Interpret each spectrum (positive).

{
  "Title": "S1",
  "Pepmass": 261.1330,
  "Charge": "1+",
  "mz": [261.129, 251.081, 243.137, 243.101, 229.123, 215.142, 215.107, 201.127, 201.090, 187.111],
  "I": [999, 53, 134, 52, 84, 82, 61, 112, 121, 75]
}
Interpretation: Ion formula probably C12H21O6+. This ion alone may not settle the call. It comes off at 401 s.

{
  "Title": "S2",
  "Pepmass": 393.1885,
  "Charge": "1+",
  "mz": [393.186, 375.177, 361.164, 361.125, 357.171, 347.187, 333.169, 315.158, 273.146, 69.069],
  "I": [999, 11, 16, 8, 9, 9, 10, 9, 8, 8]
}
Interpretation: Ion formula probably C19H30NaO7+. This scan alone may not settle the call. Confidence 0.66. It comes off at 425 s.
Peak assignments: 393.186 C19H30NaO7+ precursor | 375.177 C19H28NaO6+ loss of H2O | 333.169 C19H25O5+ loss of H5NaO2 | 315.158 C19H23O4+ loss of H7NaO3 | 69.069 C5H9+

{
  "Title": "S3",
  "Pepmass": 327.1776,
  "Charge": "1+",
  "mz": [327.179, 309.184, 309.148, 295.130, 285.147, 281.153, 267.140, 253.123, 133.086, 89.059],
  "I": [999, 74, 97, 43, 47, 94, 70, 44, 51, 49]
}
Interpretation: Small ions: 133.086 C6H13O3+, 89.059 C4H9O2+. Commonly read as 133.086 (polyethylene glycol unit), 89.059 (polyethylene glycol unit), though other structures fit. No confident formula. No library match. It comes off at 425 s.

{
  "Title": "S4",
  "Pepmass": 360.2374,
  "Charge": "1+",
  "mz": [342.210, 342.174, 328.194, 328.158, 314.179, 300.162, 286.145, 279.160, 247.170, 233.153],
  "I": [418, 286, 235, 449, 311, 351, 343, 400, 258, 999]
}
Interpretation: Ion formula probably C18H34NO6+. This ion alone may not settle the call. It comes off at 482 s.

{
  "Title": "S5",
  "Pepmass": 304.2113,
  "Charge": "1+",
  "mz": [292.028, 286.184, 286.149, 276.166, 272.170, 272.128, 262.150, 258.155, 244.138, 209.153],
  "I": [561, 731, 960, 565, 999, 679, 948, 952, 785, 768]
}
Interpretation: Ion formula C15H30NO5+; adduct and structure open. This ion alone may not settle the call. It comes off at 489 s.

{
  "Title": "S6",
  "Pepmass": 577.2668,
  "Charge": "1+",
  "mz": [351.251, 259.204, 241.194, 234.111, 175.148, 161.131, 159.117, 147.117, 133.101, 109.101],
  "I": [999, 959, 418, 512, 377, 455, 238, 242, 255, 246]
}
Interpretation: Ion formula probably C27H45O11S+. Confidence 0.58. It comes off at 521 s.
Peak assignments: 351.251 C21H35O4+ | 259.204 C18H27O+ | 241.194 C18H25+ | 175.148 C13H19+ | 161.131 C12H17+ | 159.117 C12H15+ | 147.117 C11H15+ | 133.101 C10H13+ | 109.101 C8H13+
Possible structures for C27H44O11S [M+H]+ (probability): C=CC1CCC2C3CCC4C(OC5OC(CO)C(O)C(OS(=O)(=O)O)C5O)C(O)CCC4(CO)C3CCC12C, p=0.38 | none of these, p=0.62

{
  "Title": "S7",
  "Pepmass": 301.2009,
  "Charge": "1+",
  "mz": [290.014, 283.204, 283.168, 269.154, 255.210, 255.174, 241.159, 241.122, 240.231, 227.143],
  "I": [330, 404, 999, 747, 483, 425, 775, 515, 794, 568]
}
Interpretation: Ion formula probably C16H29O5+. The call may need more than this one scan. It comes off at 540 s.

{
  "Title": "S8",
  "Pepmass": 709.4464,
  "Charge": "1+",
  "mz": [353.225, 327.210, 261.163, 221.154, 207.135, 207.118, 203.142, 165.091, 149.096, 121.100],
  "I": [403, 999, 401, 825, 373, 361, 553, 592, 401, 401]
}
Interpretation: Small ions: 165.091 C10H13O2+, 149.096 C10H13O+, 121.100 C9H13+. No confident formula. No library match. It comes off at 578 s.

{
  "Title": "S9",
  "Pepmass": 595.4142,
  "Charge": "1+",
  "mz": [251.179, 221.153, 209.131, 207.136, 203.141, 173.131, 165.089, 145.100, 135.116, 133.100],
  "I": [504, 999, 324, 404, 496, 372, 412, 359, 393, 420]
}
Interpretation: Small ions: 145.100 C11H13+, 135.116 C10H15+, 133.100 C10H13+. No confident formula. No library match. It comes off at 583 s.

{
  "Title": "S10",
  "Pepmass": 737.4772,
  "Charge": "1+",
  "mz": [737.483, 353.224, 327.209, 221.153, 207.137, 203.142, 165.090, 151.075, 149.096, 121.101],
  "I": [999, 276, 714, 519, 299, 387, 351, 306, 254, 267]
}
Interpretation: Candidate ion formulas, none certain: C48H65O6+, score 0.54. If right, neutral C48H64O6, [M+H]+. If C48H65O6+: fragment formulas: 353.224 C27H29+, 327.209 C25H27+, 221.153 C14H21O2+, 207.137 C13H19O2+, 203.142 C14H19O+, 165.090 C10H13O2+, 151.075 C9H11O2+, 149.096 C10H13O+, 121.101 C9H13+. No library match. It comes off at 598 s.

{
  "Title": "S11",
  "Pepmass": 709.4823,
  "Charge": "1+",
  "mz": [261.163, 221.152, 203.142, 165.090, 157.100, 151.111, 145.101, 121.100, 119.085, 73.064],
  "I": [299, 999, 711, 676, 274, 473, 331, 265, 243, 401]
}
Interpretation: Candidate ion formulas, none certain: C47H65O5+, score 0.64. If right, neutral C47H64O5, [M+H]+. If C47H65O5+: main product ions: 261.163 C20H21+, 221.152 C14H21O2+, 203.142 C14H19O+, 165.090 C10H13O2+, 157.100 C12H13+, 151.111 C10H15O+, 145.101 C11H13+, 121.100 C9H13+, 119.085 C9H11+, 73.064 C4H9O+. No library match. It comes off at 603 s.

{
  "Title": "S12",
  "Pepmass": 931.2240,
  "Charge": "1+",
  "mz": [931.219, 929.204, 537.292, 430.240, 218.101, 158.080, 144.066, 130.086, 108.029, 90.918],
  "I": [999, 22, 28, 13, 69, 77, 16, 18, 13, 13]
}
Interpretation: Small ions: 158.080 C7H12NO3+, 130.086 C6H12NO2+. No confident formula. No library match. It comes off at 788 s.

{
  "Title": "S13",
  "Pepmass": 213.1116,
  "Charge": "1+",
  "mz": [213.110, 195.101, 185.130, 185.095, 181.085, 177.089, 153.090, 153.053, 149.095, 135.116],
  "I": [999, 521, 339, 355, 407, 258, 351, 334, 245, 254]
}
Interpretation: Ion formula C11H17O4+; adduct and structure open. It comes off at 901 s.

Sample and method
Source given for the study: environmental samples
Instrument: LTQ Orbitrap Elite
Study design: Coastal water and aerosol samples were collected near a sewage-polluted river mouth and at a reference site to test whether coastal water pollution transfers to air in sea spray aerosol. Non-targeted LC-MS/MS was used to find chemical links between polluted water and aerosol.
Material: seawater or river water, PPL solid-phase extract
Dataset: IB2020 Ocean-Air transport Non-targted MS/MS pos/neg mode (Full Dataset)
